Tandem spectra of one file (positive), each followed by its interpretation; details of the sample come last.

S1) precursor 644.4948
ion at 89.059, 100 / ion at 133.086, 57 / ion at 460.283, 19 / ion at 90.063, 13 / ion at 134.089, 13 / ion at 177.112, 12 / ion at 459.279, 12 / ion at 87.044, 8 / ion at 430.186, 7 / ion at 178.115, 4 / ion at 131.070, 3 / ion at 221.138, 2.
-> Likely formula C32H66O11 ([M+NH4]+, ion C32H70NO11+). RT = 669 s.
Peaks: m/z 459.279 C20H43O11+ | m/z 177.112 C8H17O4+ | m/z 133.086 C6H13O3+ | m/z 89.059 C4H9O2+ | m/z 87.044 C4H7O2+
Ranked candidates for C32H66O11 [M+NH4]+: CCCCCCCCCCCCOCCOCCOCCOCCOCCOCCOCCOCCOCCOCCO 37% | CC(C)CC(C)CC(CC(C)C)OCCOCCOCCOCCOCCOCCOCCOCCOCCOCCO 6% | CCCCCCCCCCC(C)OCCOCCOCCOCCOCCOCCOCCOCCOCCOCCO (in silico) 4% | something else 53%

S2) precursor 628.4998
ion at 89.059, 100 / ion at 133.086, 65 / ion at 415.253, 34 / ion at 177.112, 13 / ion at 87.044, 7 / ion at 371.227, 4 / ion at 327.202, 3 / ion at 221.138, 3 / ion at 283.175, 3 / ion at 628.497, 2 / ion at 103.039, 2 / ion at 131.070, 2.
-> [M+NH4]+ of C32H66O10; a weak lead is CCCCCCCCCCCCCCOCCOCCOCCOCCOCCOCCOCCOCCOCCO or something close to it. Class: Organooxygen compounds. RT = 669 s.
Peaks: m/z 628.497 C32H70NO10+ (precursor) | m/z 415.253 C18H39O10+ | m/z 177.112 C8H17O4+ | m/z 133.086 C6H13O3+ | m/z 89.059 C4H9O2+ | m/z 87.044 C4H7O2+
Ranked candidates for C32H66O10 [M+NH4]+: CCCCCCCCCCCCCCOCCOCCOCCOCCOCCOCCOCCOCCOCCO 65% | something else 35%

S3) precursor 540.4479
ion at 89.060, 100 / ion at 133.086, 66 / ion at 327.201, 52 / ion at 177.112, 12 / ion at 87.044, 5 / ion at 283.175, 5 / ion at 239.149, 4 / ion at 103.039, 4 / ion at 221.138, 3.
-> [M+NH4]+ of C28H58O8; a weak lead is CCCCCCCCCCCCCCOCCOCCOCCOCCOCCOCCOCCO or something close to it. RT = 670 s.
Peaks: m/z 327.201 C14H31O8+ | m/z 283.175 C12H27O7+ | m/z 239.149 C10H23O6+ | m/z 87.044 C4H7O2+
Ranked candidates for C28H58O8 [M+NH4]+: CCCCCCCCCCCCCCOCCOCCOCCOCCOCCOCCOCCO 61% | something else 39%

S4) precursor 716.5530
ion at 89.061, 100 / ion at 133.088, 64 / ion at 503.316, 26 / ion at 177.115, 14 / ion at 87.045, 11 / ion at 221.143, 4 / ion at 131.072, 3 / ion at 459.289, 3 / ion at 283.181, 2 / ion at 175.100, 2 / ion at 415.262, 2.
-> Tentative composition C36H78NO12+. A better scan would help confirm this. RT = 670 s

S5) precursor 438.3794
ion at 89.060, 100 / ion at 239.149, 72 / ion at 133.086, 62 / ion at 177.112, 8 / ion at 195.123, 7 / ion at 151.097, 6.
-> Likely formula C23H48O6 ([M+NH4]+, ion C23H52NO6+). Class: Organooxygen compounds. RT = 670 s.
Peaks: m/z 239.149 C10H23O6+ | m/z 195.123 C8H19O5+ | m/z 151.097 C6H15O4+
Ranked candidates for C23H48O6 [M+NH4]+: 2-[2-[2-[2-(2-tridecoxyethoxy)ethoxy]ethoxy]ethoxy]ethanol, CCCCCCCCCCCCCOCCOCCOCCOCCOCCO 20% | CCCCCCCCCCCC(C)OCCOCCOCCOCCOCCO (in silico) 11% | something else 69%

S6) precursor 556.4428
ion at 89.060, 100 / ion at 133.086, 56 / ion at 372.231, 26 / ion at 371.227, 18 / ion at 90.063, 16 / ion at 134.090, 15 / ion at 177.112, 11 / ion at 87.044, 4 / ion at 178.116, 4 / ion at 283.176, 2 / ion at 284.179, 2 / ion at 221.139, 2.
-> [M+NH4]+ of C28H58O9; probably Octaethylene glycol monododecyl ether, CCCCCCCCCCCCOCCOCCOCCOCCOCCOCCOCCOCCO or a near isomer. Class: Organooxygen compounds. RT = 671 s.
Peaks: m/z 371.227 C16H35O9+ | m/z 177.112 C8H17O4+ | m/z 133.086 C6H13O3+ | m/z 89.060 C4H9O2+ | m/z 87.044 C4H7O2+
Ranked candidates for C28H58O9 [M+NH4]+: Octaethylene glycol monododecyl ether, CCCCCCCCCCCCOCCOCCOCCOCCOCCOCCOCCOCCO 73% | something else 27%

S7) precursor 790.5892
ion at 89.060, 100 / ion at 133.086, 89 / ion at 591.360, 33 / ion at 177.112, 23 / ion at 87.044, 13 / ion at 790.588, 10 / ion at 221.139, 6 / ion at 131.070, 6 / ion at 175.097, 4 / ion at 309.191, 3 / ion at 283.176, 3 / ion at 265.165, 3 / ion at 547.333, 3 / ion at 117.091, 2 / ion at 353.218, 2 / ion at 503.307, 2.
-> Likely formula C39H80O14 ([M+NH4]+, ion C39H84NO14+). Class: Organooxygen compounds. RT = 671 s.
Peaks: m/z 790.588 C39H84NO14+ (precursor) | m/z 591.360 C26H55O14+ | m/z 221.139 C10H21O5+ | m/z 177.112 C8H17O4+ | m/z 175.097 C8H15O4+ | m/z 133.086 C6H13O3+ | m/z 131.070 C6H11O3+ | m/z 89.060 C4H9O2+ | m/z 87.044 C4H7O2+
Ranked candidates for C39H80O14 [M+NH4]+: CCCCCCCCCCCCCOCCOCCOCCOCCOCCOCCOCCOCCOCCOCCOCCOCCOCCO 30% | CCCCCCCCCCCC(C)OCCOCCOCCOCCOCCOCCOCCOCCOCCOCCOCCOCCOCCO (in silico) 4% | CC(C)CCCCCCCCCCOCCOCCOCCOCCOCCOCCOCCOCCOCCOCCOCCOCCOCCO 4% | something else 62%

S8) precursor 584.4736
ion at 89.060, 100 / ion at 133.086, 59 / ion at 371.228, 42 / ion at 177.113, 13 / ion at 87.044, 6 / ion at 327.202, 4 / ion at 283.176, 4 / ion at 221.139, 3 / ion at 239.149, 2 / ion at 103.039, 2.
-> [M+NH4]+ of C30H62O9; a weak lead is CCCCCCCCCCCCCCOCCOCCOCCOCCOCCOCCOCCOCCO or something close to it. Class: Organooxygen compounds. RT = 672 s.
Peaks: m/z 371.228 C16H35O9+ | m/z 327.202 C14H31O8+ | m/z 177.113 C8H17O4+ | m/z 133.086 C6H13O3+ | m/z 89.060 C4H9O2+ | m/z 87.044 C4H7O2+
Ranked candidates for C30H62O9 [M+NH4]+: CCCCCCCCCCCCCCOCCOCCOCCOCCOCCOCCOCCOCCO 60% | something else 40%

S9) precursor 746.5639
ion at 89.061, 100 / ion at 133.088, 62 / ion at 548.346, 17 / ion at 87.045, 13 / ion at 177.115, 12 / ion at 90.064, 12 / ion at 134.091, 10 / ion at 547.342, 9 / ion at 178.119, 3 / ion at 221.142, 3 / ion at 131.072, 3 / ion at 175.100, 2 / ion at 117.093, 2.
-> Tentative composition C37H80NO13+. RT = 672 s

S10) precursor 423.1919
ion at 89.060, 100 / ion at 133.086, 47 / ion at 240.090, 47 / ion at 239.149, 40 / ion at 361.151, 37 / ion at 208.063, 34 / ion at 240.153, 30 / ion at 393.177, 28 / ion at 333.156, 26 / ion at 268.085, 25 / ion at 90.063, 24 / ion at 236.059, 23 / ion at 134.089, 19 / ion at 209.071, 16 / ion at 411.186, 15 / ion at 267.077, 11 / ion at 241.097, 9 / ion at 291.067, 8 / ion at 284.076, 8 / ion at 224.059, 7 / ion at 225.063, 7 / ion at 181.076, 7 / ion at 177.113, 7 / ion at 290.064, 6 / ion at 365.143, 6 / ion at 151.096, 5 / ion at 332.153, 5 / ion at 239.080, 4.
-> Likely formula C24H26N2O5 ([M+H]+, ion C24H27N2O5+). Class: Diazanaphthalenes. A better scan would help confirm this. RT = 672 s.
Peaks: m/z 333.156 C18H23NO5+• | m/z 267.077 C15H11N2O3+ | m/z 241.097 C14H13N2O2+ | m/z 240.090 C14H12N2O2+• | m/z 236.059 C14H8N2O2+• | m/z 209.071 C13H9N2O+ | m/z 208.063 C13H8N2O+• | m/z 181.076 C12H9N2+ | m/z 151.096 C6H15O4+
Ranked candidates for C24H26N2O5 [M+H]+: COC(=O)c1cccc2nc3c(C(=O)C(CCCC(C)C)C(=O)OC)cccc3nc12 18% | methyl 6-(2-methoxycarbonyloctanoyl)phenazine-1-carboxylate, CCCCCCC(C(=O)OC)C(=O)c1cccc2nc3c(C(=O)OC)cccc3nc12 10% | something else 72%

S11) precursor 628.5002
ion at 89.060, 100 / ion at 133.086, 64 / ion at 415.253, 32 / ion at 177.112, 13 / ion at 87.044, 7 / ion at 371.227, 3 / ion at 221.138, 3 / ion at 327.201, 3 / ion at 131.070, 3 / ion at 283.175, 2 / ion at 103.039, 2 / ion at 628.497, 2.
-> [M+NH4]+ of C32H66O10; a weak lead is CCCCCCCCCCCCCCOCCOCCOCCOCCOCCOCCOCCOCCOCCO or something close to it. Class: Organooxygen compounds. RT = 673 s.
Peaks: m/z 628.497 C32H70NO10+ (precursor) | m/z 415.253 C18H39O10+ | m/z 177.112 C8H17O4+ | m/z 133.086 C6H13O3+ | m/z 89.060 C4H9O2+ | m/z 87.044 C4H7O2+
Ranked candidates for C32H66O10 [M+NH4]+: CCCCCCCCCCCCCCOCCOCCOCCOCCOCCOCCOCCOCCOCCO 66% | something else 34%

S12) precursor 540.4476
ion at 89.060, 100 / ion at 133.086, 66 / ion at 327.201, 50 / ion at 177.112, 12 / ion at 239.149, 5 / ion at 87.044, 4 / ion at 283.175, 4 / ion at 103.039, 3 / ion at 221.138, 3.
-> [M+NH4]+ of C28H58O8; a weak lead is CCCCCCCCCCCCCCOCCOCCOCCOCCOCCOCCOCCO or something close to it. Class: Organooxygen compounds. RT = 674 s.
Peaks: m/z 327.201 C14H31O8+ | m/z 283.175 C12H27O7+ | m/z 239.149 C10H23O6+ | m/z 87.044 C4H7O2+
Ranked candidates for C28H58O8 [M+NH4]+: CCCCCCCCCCCCCCOCCOCCOCCOCCOCCOCCOCCO 61% | something else 39%

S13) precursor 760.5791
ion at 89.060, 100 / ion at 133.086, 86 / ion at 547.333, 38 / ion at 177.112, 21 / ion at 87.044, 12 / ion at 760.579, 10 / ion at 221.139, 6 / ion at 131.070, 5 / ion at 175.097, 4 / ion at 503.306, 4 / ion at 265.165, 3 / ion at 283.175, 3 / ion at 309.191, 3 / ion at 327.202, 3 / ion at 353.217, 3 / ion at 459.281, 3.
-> Likely formula C38H78O13 ([M+NH4]+, ion C38H82NO13+). RT = 675 s.
Peaks: m/z 760.579 C38H82NO13+ (precursor) | m/z 547.333 C24H51O13+ | m/z 221.139 C10H21O5+ | m/z 177.112 C8H17O4+ | m/z 133.086 C6H13O3+ | m/z 131.070 C6H11O3+ | m/z 89.060 C4H9O2+ | m/z 87.044 C4H7O2+
Ranked candidates for C38H78O13 [M+NH4]+: CCCCCCCCCCCCCCOCCOCCOCCOCCOCCOCCOCCOCCOCCOCCOCCOCCO 36% | CCCCCCCCCCCCC(C)OCCOCCOCCOCCOCCOCCOCCOCCOCCOCCOCCOCCO (in silico) 3% | something else 61%

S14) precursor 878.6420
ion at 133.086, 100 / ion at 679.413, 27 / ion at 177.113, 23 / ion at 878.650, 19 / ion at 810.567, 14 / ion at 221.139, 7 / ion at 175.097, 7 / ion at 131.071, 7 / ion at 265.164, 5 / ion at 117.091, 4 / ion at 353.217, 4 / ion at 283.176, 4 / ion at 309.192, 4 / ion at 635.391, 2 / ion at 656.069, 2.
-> Tentative composition C43H92NO16+. RT = 675 s.
Peaks: m/z 878.650 C43H92NO16+ (precursor) | m/z 679.413 C30H63O16+ | m/z 353.217 C16H33O8+ | m/z 265.164 C12H25O6+ | m/z 221.139 C10H21O5+ | m/z 177.113 C8H17O4+ | m/z 175.097 C8H15O4+ | m/z 133.086 C6H13O3+ | m/z 131.071 C6H11O3+ | m/z 117.091 C6H13O2+
Ranked candidates for C43H88O16 [M+NH4]+: CCCCCCCCCCCCCOCCOCCOCCOCCOCCOCCOCCOCCOCCOCCOCCOCCOCCOCCOCCO 32% | something else 68%

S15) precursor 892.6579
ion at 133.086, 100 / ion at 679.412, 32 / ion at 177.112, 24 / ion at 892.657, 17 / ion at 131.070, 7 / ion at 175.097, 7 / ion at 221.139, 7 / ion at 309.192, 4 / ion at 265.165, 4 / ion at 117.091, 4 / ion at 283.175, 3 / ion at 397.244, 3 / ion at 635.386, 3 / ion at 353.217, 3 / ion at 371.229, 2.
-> Tentative composition C44H94NO16+. RT = 677 s.
Peaks: m/z 892.657 C44H94NO16+ (precursor) | m/z 679.412 C30H63O16+ | m/z 265.165 C12H25O6+ | m/z 221.139 C10H21O5+ | m/z 177.112 C8H17O4+ | m/z 175.097 C8H15O4+ | m/z 133.086 C6H13O3+ | m/z 131.070 C6H11O3+
Ranked candidates for C44H90O16 [M+NH4]+: CCCCCCCCCCCCCCOCCOCCOCCOCCOCCOCCOCCOCCOCCOCCOCCOCCOCCOCCOCCO 26% | something else 74%

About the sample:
Species: Amycolatopsis japonicum
MS platform: Orbitrap ID-X
Preparation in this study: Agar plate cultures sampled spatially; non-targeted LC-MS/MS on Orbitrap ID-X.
Genotype: EDDS gene deletion mutant
Setting: agar plate
Data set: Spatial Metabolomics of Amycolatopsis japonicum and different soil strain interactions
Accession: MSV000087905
